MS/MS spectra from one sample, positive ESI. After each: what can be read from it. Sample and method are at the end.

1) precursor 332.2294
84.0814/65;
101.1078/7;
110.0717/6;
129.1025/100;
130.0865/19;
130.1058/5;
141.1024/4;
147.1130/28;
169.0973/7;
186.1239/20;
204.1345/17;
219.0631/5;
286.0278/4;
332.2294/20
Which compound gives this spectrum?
Tentatively H-Lys-Gly-Lys-OH, NCCCCC(N)C(=O)NCC(=O)NC(CCCCN)C(=O)O or a related isomer (C14H29N5O4, [M+H]+). Retention time: 1.3 min.
Ranked candidates for C14H29N5O4 [M+H]+: 0.52 H-Lys-Gly-Lys-OH, NCCCCC(N)C(=O)NCC(=O)NC(CCCCN)C(=O)O | 0.48 something else
Peaks: 332.2294 C14H30N5O4+ precursor | 204.1345 C8H18N3O3+ | 186.1239 C8H16N3O2+ | 169.0973 C8H13N2O2+ | 147.1130 C6H15N2O2+ | 130.0865 C6H12NO2+ | 129.1025 C6H13N2O+ | 110.0717 C5H8N3+ | 101.1078 C5H13N2+ | 84.0814 C5H10N+

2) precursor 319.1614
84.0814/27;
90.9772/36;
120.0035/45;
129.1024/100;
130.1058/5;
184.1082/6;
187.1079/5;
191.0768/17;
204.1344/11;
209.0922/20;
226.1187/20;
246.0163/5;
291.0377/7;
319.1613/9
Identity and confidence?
[M+H]+ of C12H22N4O6; probably Asp-Lys-Gly, NCCCCC(NC(=O)C(N)CC(=O)O)C(=O)NCC(=O)O or a near isomer. Retention time: 1.3 min.
Ranked candidates for C12H22N4O6 [M+H]+: 0.73 Asp-Lys-Gly, NCCCCC(NC(=O)C(N)CC(=O)O)C(=O)NCC(=O)O | 0.27 something else
Peaks: 319.1613 C12H23N4O6+ precursor | 226.1187 C10H16N3O3+ loss of C2H7NO3 | 209.0922 C10H13N2O3+ | 204.1344 C8H18N3O3+ | 191.0768 C5H11N4O4+ | 187.1079 C8H15N2O3+ | 184.1082 C8H14N3O2+ | 129.1024 C6H13N2O+ | 84.0814 C5H10N+

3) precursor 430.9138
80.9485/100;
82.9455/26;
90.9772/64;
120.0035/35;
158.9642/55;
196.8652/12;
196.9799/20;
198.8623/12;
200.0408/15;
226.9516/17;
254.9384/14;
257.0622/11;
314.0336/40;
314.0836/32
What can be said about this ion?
Reads as salt cluster ion (C6H6O12Na7+). A better scan would help confirm this. Retention time: 1.4 min.

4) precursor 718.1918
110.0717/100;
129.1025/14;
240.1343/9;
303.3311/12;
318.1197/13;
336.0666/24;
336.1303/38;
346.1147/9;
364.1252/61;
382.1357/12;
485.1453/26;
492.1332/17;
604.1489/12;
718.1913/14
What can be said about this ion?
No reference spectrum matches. No confident formula. Low-mass fragments fit 129.1025 C6H13N2O+, 110.0717 C5H8N3+. Commonly read as 110.0717 (histidine immonium), though other structures fit. Retention time: 1.6 min.

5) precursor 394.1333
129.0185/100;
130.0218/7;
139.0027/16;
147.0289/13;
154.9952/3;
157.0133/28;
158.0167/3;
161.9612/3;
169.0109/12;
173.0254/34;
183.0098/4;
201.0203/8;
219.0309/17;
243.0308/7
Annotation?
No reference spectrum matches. No confident formula. Low-mass fragments fit 157.0133 C6H5O5+, 147.0289 C5H7O5+, 129.0185 C5H5O4+. Retention time: 1.6 min.

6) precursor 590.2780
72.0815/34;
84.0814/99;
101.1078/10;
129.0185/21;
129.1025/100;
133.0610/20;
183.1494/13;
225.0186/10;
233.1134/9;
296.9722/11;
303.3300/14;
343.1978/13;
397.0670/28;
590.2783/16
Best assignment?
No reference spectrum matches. No confident formula. Low-mass fragments fit 129.1025 C6H13N2O+, 129.0185 C5H5O4+, 101.1078 C5H13N2+. Retention time: 1.6 min.

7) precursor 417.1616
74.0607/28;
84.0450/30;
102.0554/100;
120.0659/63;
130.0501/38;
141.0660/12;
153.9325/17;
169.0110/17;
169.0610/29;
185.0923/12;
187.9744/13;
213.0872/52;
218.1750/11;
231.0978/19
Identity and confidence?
Ion C16H25N4O9+, likely [M+H]+ of C16H24N4O9; structure open. Retention time: 2.0 min.
Ranked candidates for C16H26N4O10 [M+H-H2O]+: 0.10 CC(O)C(NC(=O)C(CCC(=O)O)NC(=O)CNC(=O)C(N)CCC(=O)O)C(=O)O (in silico) | 0.90 something else
Peaks: 231.0978 C9H15N2O5+ | 213.0872 C9H13N2O4+ | 185.0923 C8H13N2O3+ | 169.0610 C7H9N2O3+ | 169.0110 C5H3N3O4+• | 141.0660 C6H9N2O2+ | 130.0501 C5H8NO3+ | 120.0659 C4H10NO3+ | 102.0554 C4H8NO2+ | 84.0450 C4H6NO+ | 74.0607 C3H8NO+

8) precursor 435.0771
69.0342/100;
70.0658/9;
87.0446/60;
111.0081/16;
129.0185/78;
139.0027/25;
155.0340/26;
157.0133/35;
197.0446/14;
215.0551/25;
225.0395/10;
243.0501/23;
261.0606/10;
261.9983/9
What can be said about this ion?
Ion C16H19O14+, likely [M+H]+ of C16H18O14; structure open. Class: Carboxylic acids and derivatives. Retention time: 2.3 min.
Ranked candidates for C16H18O14 [M+H]+: 0.07 O=C(CC1(O)CC(=O)OC1=O)OCC(O)C(O)COC(=O)CC1(O)CC(=O)OC1=O (in silico) | 0.04 O=C(O)CC(O)(CC(=O)OCC#CCOC(=O)CC(O)(CC(=O)O)C(=O)O)C(=O)O (in silico) | 0.89 something else
Peaks: 261.0606 C10H13O8+ | 243.0501 C10H11O7+ | 225.0395 C10H9O6+ | 215.0551 C9H11O6+ | 197.0446 C9H9O5+ | 157.0133 C6H5O5+ | 155.0340 C7H7O4+ | 129.0185 C5H5O4+ | 111.0081 C5H3O3+ | 87.0446 C4H7O2+ | 69.0342 C4H5O+

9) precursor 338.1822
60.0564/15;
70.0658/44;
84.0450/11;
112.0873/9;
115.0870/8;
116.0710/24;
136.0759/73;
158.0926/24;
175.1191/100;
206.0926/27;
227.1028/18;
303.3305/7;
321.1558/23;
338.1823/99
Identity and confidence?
[M+H]+ of C15H23N5O4; probably Kyotorphin, N=C(N)NCCCC(NC(=O)C(N)Cc1ccc(O)cc1)C(=O)O or a near isomer. Class: Carboxylic acids and derivatives. Retention time: 2.4 min.
Ranked candidates for C15H23N5O4 [M+H]+: 0.79 Kyotorphin, N=C(N)NCCCC(NC(=O)C(N)Cc1ccc(O)cc1)C(=O)O | 0.21 something else
Peaks: 338.1823 C15H24N5O4+ precursor | 321.1558 C15H21N4O4+ loss of NH3 | 227.1028 C10H15N2O4+ | 206.0926 C10H12N3O2+ | 175.1191 C6H15N4O2+ | 158.0926 C6H12N3O2+ | 136.0759 C8H10NO+ | 116.0710 C5H10NO2+ | 115.0870 C5H11N2O+ | 112.0873 C5H10N3+ | 84.0450 C4H6NO+ | 70.0658 C4H8N+

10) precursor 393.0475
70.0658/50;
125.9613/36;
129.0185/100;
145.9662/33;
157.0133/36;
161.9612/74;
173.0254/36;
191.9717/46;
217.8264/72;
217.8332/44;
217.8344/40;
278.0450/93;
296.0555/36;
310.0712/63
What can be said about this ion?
Reads as inorganic or metal-containing ion. A better scan would help confirm this. Retention time: 2.7 min.

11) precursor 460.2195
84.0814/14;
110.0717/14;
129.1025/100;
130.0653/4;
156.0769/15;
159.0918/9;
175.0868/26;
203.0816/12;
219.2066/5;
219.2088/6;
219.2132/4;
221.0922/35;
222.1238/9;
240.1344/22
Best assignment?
Ion C22H30N5O6+, likely [M+H]+ of C22H29N5O6; structure open. Class: Carboxylic acids and derivatives. Retention time: 2.7 min.
Ranked candidates for C22H29N5O6 [M+H]+: 0.17 NCCCCC(NC(=O)C1CCC(=O)N1)C(=O)NC(Cc1c[nH]c2ccc(O)cc12)C(=O)O (in silico) | 0.03 NCCCCC(NC(=O)C1CCC(=O)N1)C(=O)NC(CC1C(=O)Nc2ccccc21)C(=O)O (in silico) | 0.80 something else
Peaks: 240.1344 C11H18N3O3+ | 222.1238 C11H16N3O2+ | 221.0922 C11H13N2O3+ | 203.0816 C11H11N2O2+ | 175.0868 C10H11N2O+ | 159.0918 C10H11N2+ | 156.0769 C6H10N3O2+ | 130.0653 C9H8N+ | 129.1025 C6H13N2O+ | 110.0717 C5H8N3+ | 84.0814 C5H10N+

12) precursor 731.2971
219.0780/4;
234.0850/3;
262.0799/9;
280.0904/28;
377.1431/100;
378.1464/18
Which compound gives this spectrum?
Ion formula probably C30H44N8NaO12+. This ion alone may not settle the call. Retention time: 2.9 min.
Peaks: 280.0904 C10H15N3NaO5+ | 262.0799 C10H13N3NaO4+

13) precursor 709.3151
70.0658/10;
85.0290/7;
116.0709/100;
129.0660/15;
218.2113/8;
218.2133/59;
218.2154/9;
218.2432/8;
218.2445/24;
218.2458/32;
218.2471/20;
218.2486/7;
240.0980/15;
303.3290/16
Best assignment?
Ion formula probably C30H45N8O12+. This ion alone may not settle the call. Retention time: 2.9 min.

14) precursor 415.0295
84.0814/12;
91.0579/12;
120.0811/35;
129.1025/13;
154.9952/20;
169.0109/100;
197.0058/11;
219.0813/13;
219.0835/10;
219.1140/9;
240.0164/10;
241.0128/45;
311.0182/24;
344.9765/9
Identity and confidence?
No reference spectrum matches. No confident formula. Low-mass fragments fit 129.1025 C6H13N2O+, 120.0811 C8H10N+, 84.0814 C5H10N+. Commonly read as 120.0811 (phenylalanine immonium), though other structures fit. Retention time: 3.3 min.

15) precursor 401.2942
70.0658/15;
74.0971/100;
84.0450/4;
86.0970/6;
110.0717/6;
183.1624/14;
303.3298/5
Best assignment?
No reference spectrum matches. No confident formula. Low-mass fragments fit 110.0717 C5H8N3+, 86.0970 C5H12N+. Retention time: 4.2 min.

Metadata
Organism: Vipera
Acquired on: Q Exactive HF
Preparation in this study: Venom samples analysed native or reduced with TCEP; top-down LC-MS/MS on Q Exactive HF.
This injection: treatment: native (not reduced); material: venom
Study: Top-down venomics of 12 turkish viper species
Tags: Venom, Top-down proteomics, Top-down venomics
